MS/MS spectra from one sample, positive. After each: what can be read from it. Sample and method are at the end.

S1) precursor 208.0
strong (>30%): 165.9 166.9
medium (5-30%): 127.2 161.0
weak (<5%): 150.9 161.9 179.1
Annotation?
Reads as inorganic or metal-containing ion. A better scan would help confirm this. (p = 0.78). Retention time: 1250 s.

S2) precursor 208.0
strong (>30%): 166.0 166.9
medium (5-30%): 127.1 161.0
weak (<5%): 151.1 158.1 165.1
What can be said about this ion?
Reads as inorganic or metal-containing ion. A better scan would help confirm this. (p = 0.78). Retention time: 1252 s.

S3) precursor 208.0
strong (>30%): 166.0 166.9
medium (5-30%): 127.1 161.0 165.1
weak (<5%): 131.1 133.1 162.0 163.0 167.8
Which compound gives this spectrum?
Reads as inorganic or metal-containing ion. A better scan would help confirm this. (p = 0.78). Retention time: 1254 s.

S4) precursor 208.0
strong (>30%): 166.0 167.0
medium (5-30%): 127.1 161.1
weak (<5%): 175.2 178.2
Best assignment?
Reads as inorganic or metal-containing ion. A better scan would help confirm this. (p = 0.78). Retention time: 1248 s.

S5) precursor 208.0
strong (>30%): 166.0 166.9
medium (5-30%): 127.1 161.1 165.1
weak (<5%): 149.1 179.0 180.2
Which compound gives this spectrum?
Reads as inorganic or metal-containing ion. A better scan would help confirm this. (p = 0.78). Retention time: 1252 s.

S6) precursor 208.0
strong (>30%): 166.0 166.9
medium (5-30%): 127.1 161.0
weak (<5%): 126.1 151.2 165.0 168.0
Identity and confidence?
Reads as inorganic or metal-containing ion. A better scan would help confirm this. (p = 0.67). Retention time: 1255 s.

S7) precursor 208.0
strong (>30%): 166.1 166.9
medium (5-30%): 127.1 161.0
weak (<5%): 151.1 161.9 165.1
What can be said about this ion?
Reads as inorganic or metal-containing ion. A better scan would help confirm this. (p = 0.74). Retention time: 1246 s.

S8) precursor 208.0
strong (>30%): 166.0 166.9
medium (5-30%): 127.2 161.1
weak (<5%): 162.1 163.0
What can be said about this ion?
Reads as inorganic or metal-containing ion. A better scan would help confirm this. (p = 0.78). Retention time: 1247 s.

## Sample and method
Organism: Thalassiosira pseudonana
Instrument: Thermo Scientific LTQ FT Ultra
Method: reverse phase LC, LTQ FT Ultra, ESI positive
Extract: 90:10 water:acetonitrile
Project: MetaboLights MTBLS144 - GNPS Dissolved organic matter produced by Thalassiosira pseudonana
